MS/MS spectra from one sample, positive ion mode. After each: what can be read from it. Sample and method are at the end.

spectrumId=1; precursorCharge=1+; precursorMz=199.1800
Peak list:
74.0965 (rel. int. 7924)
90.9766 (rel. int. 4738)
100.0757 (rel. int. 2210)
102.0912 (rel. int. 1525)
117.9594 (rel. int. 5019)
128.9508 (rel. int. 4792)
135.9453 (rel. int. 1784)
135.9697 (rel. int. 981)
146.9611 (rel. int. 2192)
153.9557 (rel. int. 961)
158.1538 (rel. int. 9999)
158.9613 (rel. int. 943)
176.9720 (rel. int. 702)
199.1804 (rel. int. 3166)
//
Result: Best ion formula, uncertain: C11H23N2O+. (p = 0.64). RT 485 s.

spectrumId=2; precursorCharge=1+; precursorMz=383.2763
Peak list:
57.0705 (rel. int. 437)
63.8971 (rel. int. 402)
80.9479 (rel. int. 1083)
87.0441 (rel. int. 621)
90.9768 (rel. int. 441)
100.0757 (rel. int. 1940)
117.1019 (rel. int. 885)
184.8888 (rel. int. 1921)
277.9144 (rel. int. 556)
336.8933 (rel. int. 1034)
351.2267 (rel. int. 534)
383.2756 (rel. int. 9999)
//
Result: Ion formula C20H40NaO5+; adduct and structure open. Another ion of the same compound would help confirm this. RT 484 s.

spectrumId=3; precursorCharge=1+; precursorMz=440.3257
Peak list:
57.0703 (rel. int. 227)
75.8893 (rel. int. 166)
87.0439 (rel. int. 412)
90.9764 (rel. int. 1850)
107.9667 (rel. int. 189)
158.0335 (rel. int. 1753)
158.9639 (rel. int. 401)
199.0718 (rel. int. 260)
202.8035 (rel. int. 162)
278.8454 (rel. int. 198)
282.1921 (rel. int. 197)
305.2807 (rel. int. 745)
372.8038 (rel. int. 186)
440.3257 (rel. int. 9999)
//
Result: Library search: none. No confident formula. Low-mass fragments fit 87.0439 C4H7O2+, 57.0703 C4H9+. RT 487 s.

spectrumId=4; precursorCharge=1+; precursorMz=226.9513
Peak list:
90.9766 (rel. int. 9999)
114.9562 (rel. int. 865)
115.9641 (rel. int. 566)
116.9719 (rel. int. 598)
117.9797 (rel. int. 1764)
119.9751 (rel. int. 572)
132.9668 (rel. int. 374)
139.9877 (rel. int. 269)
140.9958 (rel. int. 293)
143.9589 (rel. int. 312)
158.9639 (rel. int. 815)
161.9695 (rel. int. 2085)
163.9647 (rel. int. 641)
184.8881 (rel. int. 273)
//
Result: Reads as inorganic or metal-containing ion. (p = 0.80). RT 506 s.

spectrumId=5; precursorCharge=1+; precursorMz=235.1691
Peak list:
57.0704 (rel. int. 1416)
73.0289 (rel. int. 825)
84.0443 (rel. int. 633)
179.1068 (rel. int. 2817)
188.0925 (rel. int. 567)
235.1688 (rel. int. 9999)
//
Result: Likely formula C15H22O2 ([M+H]+, ion C15H23O2+). (p = 0.86). RT 500 s.
Ranked candidates for C15H22O2 [M+H]+: 3,5-Ditert-butyl-4-hydroxybenzaldehyde, CC(C)(C)c1cc(C=O)cc(C(C)(C)C)c1O (0.32) | 3,5-Di-tert-butylsalicylaldehyde, CC(C)(C)c1cc(C=O)c(O)c(C(C)(C)C)c1 (0.09) | butan-2-yl 4-tert-butylbenzoate, CCC(C)OC(=O)c1ccc(C(C)(C)C)cc1 (0.05) | something else (0.54)

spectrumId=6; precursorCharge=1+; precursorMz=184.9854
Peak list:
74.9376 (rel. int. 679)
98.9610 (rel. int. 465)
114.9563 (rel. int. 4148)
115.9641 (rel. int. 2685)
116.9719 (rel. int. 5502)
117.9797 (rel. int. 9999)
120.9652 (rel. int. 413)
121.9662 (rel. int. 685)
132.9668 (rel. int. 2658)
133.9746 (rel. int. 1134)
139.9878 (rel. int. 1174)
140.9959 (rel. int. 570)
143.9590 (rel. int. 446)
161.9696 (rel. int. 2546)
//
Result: Reads as inorganic or metal-containing ion. (p = 0.80). RT 503 s.

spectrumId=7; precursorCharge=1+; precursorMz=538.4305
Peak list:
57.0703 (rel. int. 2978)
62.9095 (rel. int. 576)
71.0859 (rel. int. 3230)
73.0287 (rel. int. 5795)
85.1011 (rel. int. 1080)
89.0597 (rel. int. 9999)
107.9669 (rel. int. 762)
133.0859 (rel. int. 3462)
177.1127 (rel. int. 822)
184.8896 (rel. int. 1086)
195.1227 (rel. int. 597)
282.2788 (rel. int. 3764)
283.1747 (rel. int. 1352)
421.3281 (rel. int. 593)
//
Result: Best ion formula, uncertain: C28H60NO8+. (p = 0.82). RT 512 s.

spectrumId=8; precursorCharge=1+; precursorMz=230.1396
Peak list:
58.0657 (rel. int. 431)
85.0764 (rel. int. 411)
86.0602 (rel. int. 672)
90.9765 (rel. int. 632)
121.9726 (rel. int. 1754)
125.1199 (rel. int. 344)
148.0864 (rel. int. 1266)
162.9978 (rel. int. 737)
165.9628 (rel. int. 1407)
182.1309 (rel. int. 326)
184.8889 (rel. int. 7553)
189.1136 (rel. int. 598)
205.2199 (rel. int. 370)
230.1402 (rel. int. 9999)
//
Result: Best ion formula, uncertain: C12H16N5+. Another ion of the same compound would help confirm this. RT 517 s.

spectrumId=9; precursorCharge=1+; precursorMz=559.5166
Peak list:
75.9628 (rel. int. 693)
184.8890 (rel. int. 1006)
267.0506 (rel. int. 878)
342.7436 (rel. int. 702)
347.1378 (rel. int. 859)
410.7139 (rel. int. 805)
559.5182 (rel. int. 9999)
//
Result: Reads as inorganic or metal-containing ion. (p = 0.65). RT 523 s.

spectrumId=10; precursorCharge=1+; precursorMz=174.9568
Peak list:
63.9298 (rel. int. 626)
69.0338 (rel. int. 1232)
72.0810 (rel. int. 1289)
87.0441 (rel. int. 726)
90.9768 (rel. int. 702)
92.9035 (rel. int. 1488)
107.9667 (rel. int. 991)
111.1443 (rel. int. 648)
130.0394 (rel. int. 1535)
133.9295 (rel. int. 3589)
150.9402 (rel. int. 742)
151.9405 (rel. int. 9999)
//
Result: Reads as inorganic or metal-containing ion. (p = 0.80). RT 491 s.

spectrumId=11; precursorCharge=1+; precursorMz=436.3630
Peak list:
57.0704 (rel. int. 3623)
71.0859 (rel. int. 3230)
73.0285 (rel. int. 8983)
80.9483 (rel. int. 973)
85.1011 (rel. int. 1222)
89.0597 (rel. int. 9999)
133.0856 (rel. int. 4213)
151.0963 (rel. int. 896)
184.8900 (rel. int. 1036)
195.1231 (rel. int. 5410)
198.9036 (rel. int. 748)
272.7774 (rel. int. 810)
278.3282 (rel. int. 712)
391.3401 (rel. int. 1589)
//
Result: Likely formula C23H46O6 ([M+NH4]+, ion C23H50NO6+). Likely class: Carboxylic acids and derivatives. (p = 0.89). RT 501 s.
Ranked candidates for C23H46O6 [M+NH4]+: CCCCCCCCCCCCCCOCCOCCOCCOCCOC=O (in silico) (0.21) | something else (0.79)

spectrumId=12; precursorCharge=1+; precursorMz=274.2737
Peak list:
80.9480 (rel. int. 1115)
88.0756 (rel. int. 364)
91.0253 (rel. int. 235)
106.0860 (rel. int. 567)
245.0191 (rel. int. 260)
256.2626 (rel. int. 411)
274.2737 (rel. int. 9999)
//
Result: Ion formula C16H36NO2+; adduct and structure open. RT 510 s.

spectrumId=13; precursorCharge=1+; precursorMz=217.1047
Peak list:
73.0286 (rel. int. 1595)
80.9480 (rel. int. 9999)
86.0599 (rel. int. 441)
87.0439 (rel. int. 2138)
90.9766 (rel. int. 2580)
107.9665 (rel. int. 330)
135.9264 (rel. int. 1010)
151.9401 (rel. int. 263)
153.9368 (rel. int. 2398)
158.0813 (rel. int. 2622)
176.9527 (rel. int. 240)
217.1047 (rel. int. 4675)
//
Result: Reads as inorganic or metal-containing ion. (p = 0.80). RT 485 s.

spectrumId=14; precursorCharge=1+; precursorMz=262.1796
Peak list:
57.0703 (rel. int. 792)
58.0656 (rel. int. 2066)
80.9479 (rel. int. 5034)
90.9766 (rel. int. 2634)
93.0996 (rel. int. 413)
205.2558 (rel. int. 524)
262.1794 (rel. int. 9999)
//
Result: Ion formula C16H24NO2+; adduct and structure open. A better scan would help confirm this. RT 490 s.

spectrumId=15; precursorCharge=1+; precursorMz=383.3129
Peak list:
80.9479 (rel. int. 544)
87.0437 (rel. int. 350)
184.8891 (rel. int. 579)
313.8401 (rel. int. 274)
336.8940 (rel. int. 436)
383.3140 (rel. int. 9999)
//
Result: Ion formula C21H44NaO4+; adduct and structure open. Another ion of the same compound would help confirm this. RT 492 s.

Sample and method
Sample origin: Mus musculus
MS platform: Q Exactive
Preparation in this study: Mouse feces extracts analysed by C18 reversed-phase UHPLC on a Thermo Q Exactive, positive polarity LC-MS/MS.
Medium: high-fat diet
Genotype: Fpr1 knockout
Material: feces
Data set: SEED - Fpr1
